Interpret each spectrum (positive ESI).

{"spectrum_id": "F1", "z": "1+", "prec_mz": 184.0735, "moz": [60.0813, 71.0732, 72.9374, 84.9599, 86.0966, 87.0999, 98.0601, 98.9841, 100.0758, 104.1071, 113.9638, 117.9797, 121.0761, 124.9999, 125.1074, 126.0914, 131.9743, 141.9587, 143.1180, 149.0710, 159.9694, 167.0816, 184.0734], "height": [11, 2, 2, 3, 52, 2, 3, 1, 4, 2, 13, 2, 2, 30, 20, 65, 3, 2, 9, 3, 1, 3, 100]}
Ion formula C5H15NO4P+; adduct and structure open. tR 0.7 min.

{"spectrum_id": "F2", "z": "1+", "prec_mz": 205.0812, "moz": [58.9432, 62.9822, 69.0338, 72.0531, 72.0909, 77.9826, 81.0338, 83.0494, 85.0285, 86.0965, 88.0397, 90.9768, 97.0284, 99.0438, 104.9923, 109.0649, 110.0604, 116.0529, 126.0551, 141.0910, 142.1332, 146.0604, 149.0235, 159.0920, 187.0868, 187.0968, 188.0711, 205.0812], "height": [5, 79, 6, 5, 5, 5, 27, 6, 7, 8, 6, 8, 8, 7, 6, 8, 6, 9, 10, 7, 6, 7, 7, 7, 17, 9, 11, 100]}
Low-mass fragments fit 159.0920 C10H11N2+, 126.0551 C6H8NO2+, 99.0438 C5H7O2+, 97.0284 C5H5O2+, 88.0397 C3H6NO2+, 85.0285 C4H5O2+, 69.0338 C4H5O+. tR 3.1 min.

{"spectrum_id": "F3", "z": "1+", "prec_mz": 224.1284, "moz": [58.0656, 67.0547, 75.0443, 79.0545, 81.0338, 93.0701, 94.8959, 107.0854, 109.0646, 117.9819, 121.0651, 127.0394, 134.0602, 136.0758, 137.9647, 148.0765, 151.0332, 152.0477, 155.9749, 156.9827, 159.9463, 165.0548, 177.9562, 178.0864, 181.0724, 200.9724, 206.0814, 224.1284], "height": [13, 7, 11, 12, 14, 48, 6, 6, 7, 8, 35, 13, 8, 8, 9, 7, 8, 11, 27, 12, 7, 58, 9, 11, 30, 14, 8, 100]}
Ion formula probably C12H18NO3+. tR 0.9 min.
Annotated peaks: 224.1284 C12H18NO3+ (precursor) | 178.0864 C10H12NO2+ (loss of C2H6O) | 165.0548 C9H9O3+ (loss of C3H9N) | 152.0477 C8H8O3+• | 148.0765 C9H10NO+ (loss of C3H8O2) | 136.0758 C8H10NO+ (loss of C4H8O2) | 134.0602 C8H8NO+ (loss of C4H10O2) | 127.0394 C6H7O3+ (loss of C6H11N) | 121.0651 C8H9O+ | 109.0646 C7H9O+ | 107.0854 C8H11+ | 93.0701 C7H9+ | 81.0338 C5H5O+ | 79.0545 C6H7+ | 75.0443 C3H7O2+ | 67.0547 C5H7+ | 58.0656 C3H8N+

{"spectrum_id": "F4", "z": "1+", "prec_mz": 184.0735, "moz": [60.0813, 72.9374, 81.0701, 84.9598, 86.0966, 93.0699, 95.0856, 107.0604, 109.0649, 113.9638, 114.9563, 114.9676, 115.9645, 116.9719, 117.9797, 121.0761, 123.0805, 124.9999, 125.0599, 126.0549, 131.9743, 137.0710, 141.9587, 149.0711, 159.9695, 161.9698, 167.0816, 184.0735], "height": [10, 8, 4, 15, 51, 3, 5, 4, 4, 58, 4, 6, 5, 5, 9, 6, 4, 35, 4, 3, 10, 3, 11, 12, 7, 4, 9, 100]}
Ion formula C5H15NO4P+; adduct and structure open. tR 1.3 min.

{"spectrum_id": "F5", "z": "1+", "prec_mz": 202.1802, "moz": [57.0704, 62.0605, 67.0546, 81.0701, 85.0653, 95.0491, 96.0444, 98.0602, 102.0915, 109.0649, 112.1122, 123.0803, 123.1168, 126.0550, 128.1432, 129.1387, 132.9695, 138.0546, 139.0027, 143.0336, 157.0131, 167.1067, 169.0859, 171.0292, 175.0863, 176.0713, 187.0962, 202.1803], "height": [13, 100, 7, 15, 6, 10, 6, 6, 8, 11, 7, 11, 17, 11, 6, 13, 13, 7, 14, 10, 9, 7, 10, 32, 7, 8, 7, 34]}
Ion formula C11H24NO2+; adduct and structure open. This scan alone may not settle the call. tR 1.3 min.
Annotated peaks: 202.1803 C11H24NO2+ (precursor) | 123.1168 C9H15+ (loss of C2H9NO2) | 109.0649 C7H9O+ (loss of C4H15NO) | 95.0491 C6H7O+ | 85.0653 C5H9O+ | 81.0701 C6H9+ | 67.0546 C5H7+ | 57.0704 C4H9+

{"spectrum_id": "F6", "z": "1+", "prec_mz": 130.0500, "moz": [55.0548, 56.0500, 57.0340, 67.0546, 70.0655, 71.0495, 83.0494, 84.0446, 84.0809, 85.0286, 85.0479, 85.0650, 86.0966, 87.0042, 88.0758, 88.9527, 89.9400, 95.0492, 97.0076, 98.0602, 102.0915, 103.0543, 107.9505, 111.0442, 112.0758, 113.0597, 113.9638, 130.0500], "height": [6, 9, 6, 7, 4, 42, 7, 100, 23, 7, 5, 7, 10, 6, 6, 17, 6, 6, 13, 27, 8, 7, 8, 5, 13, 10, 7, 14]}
Likely formula C5H7NO3 ([M+H]+, ion C5H8NO3+). tR 0.5 min.
Annotated peaks: 130.0500 C5H8NO3+ (precursor) | 85.0286 C4H5O2+ (loss of CH3NO) | 84.0446 C4H6NO+ (loss of CH2O2) | 71.0495 C4H7O+ (loss of CHNO2) | 57.0340 C3H5O+ (loss of C2H3NO2) | 56.0500 C3H6N+ (loss of C2H2O3) | 55.0548 C4H7+ (loss of CHNO3)

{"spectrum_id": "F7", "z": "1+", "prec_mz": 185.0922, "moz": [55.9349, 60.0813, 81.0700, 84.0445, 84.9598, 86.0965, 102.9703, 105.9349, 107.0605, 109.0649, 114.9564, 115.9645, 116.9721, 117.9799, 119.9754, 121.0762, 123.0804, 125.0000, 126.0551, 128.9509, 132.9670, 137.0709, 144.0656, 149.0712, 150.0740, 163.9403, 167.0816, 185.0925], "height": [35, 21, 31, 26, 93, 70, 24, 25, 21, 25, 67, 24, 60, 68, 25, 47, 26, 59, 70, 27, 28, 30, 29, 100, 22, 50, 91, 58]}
Ion formula C8H13N2O3+; adduct and structure open. tR 1.9 min.

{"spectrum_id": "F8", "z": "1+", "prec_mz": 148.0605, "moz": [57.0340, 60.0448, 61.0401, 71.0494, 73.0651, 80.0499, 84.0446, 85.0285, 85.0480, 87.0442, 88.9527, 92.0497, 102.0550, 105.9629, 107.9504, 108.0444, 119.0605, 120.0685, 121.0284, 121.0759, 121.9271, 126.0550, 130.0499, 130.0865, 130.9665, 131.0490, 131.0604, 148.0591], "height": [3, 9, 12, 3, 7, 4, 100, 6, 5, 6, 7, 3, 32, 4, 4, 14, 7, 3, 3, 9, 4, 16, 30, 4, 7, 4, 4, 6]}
[M+H]+ of C5H9NO4, probably glutamic acid, NC(CCC(=O)O)C(=O)O. Likely class: Carboxylic acids and derivatives. tR 1.7 min.
Annotated peaks: 148.0591 C5H10NO4+ (precursor) | 130.0499 C5H8NO3+ (loss of H2O) | 102.0550 C4H8NO2+ (loss of CH2O2) | 87.0442 C4H7O2+ (loss of CH3NO2) | 85.0285 C4H5O2+ (loss of CH5NO2) | 84.0446 C4H6NO+ (loss of CH2O2 + H2O) | 73.0651 C4H9O+ (loss of CHNO3) | 60.0448 C2H6NO+ (loss of C3H4O3)
Structure candidates for C5H9NO4 [M+H]+, most likely first: glutamic acid, NC(CCC(=O)O)C(=O)O, p=0.88 | other, p=0.12

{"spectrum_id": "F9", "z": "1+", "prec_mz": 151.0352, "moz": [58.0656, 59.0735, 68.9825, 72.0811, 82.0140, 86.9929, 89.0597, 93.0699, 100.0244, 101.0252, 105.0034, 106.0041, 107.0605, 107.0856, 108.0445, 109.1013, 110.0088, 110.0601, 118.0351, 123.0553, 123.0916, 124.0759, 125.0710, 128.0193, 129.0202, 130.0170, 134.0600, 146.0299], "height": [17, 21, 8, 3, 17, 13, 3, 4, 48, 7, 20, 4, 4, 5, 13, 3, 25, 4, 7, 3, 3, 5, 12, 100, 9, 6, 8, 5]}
Reads as magnesium adduct ion (MgC5H7N2O2+). This scan alone may not settle the call. tR 1.4 min.

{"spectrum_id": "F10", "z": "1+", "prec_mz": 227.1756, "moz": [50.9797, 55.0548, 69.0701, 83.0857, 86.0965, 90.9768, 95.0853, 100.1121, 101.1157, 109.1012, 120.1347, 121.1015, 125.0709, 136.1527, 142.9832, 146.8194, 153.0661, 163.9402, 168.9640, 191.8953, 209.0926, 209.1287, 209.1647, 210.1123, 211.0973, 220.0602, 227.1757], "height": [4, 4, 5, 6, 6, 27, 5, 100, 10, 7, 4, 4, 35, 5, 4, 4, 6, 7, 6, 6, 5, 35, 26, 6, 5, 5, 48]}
Likely formula C12H22N2O2 ([M+H]+, ion C12H23N2O2+). tR 1.1 min.
Annotated peaks: 227.1757 C12H23N2O2+ (precursor) | 209.1647 C12H21N2O+ (loss of H2O) | 125.0709 C6H9N2O+ | 121.1015 C9H13+ | 109.1012 C8H13+ | 100.1121 C6H14N+ | 95.0853 C7H11+ | 86.0965 C5H12N+ | 83.0857 C6H11+ | 69.0701 C5H9+ | 55.0548 C4H7+
Structure candidates for C12H22N2O2 [M+H]+, most likely first: 1,8-diazacyclotetradecane-2,7-dione, O=C1CCCCC(=O)NCCCCCCN1, p=0.25 | other, p=0.75

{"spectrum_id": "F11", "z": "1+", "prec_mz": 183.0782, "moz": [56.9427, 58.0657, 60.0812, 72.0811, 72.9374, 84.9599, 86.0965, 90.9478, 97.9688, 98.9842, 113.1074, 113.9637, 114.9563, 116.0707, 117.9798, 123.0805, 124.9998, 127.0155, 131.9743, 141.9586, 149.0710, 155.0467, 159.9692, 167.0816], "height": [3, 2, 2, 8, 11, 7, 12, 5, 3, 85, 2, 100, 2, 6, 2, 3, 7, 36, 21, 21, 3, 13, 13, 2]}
Losses from the precursor: C2H4 to 155.0467, C4H8 to 127.0155. Low-mass fragments fit 116.0707 C5H10NO2+, 86.0965 C5H12N+, 72.0811 C4H10N+. tR 2.6 min.

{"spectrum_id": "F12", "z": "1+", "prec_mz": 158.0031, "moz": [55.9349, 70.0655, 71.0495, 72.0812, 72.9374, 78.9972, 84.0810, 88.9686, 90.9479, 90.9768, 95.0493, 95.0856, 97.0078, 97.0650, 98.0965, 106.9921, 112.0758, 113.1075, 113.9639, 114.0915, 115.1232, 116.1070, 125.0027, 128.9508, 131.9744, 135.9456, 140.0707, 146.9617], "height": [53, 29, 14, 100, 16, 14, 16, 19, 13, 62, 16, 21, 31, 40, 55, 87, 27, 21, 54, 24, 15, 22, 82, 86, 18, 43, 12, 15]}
Unknown. tR 3.0 min.

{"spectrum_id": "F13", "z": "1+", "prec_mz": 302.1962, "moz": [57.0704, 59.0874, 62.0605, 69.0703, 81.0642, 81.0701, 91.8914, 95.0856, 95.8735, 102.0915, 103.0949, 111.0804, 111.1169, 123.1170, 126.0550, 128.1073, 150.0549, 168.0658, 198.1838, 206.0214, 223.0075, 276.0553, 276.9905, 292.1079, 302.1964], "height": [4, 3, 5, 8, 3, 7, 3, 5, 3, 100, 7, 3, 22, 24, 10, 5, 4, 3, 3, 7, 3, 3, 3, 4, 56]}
Likely formula C15H27NO5 ([M+H]+, ion C15H28NO5+). tR 0.7 min.
Annotated peaks: 302.1964 C15H28NO5+ (precursor) | 128.1073 C7H14NO+ | 126.0550 C6H8NO2+ | 123.1170 C9H15+ | 111.1169 C8H15+ | 102.0915 C5H12NO+ | 95.0856 C7H11+ | 81.0701 C6H9+ | 69.0703 C5H9+ | 62.0605 C2H8NO+ | 57.0704 C4H9+
Structure candidates for C15H27NO5 [M+H]+, most likely first: CC1(C)CC(OC(=O)CCC(=O)O)CC(C)(C)N1CCO, p=0.34 | CCON1C(C)(C)CC(OC(=O)CCC(=O)O)CC1(C)C, p=0.04 | other, p=0.62

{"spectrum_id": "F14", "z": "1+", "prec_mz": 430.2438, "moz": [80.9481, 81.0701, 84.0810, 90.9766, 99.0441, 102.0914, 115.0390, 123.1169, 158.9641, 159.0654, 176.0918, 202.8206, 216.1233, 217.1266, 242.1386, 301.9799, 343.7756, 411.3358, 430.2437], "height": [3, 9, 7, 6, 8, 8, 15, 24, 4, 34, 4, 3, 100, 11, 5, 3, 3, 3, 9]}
[M+H]+ of C21H35NO8, probably COC(=O)CCC(=O)OCCN1C(C)(C)CC(OC(=O)CCC(=O)OC)CC1(C)C. Likely class: Carboxylic acids and derivatives. tR 2.0 min.
Annotated peaks: 430.2437 C21H36NO8+ (precursor) | 242.1386 C12H20NO4+ | 216.1233 C10H18NO4+ | 176.0918 C7H14NO4+ | 159.0654 C7H11O4+ (piece *CCOC(=O)CCC(=O)OC) | 123.1169 C9H15+ | 115.0390 C5H7O3+ (piece *C(=O)CCC(=O)OC) | 102.0914 C5H12NO+ | 99.0441 C5H7O2+ | 84.0810 C5H10N+ tetrahydropyridinium (piperidine type) | 81.0701 C6H9+
Structure candidates for C21H35NO8 [M+H]+, most likely first: COC(=O)CCC(=O)OCCN1C(C)(C)CC(OC(=O)CCC(=O)OC)CC1(C)C, p=0.78 | other, p=0.22

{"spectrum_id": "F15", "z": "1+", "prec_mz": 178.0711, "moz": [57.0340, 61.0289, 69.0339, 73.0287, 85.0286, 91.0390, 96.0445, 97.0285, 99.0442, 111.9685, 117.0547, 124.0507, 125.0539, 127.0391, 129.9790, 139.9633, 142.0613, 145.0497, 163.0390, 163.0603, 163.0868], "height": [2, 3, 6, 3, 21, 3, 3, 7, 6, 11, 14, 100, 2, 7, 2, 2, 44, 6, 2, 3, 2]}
Ion formula probably C6H12NO5+. This scan alone may not settle the call. Much of the strong signal is not assigned to this ion. tR 0.8 min.

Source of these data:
Organism: Homo sapiens
Mass spectrometer: Q Exactive
Sample: material: human milk
Accession: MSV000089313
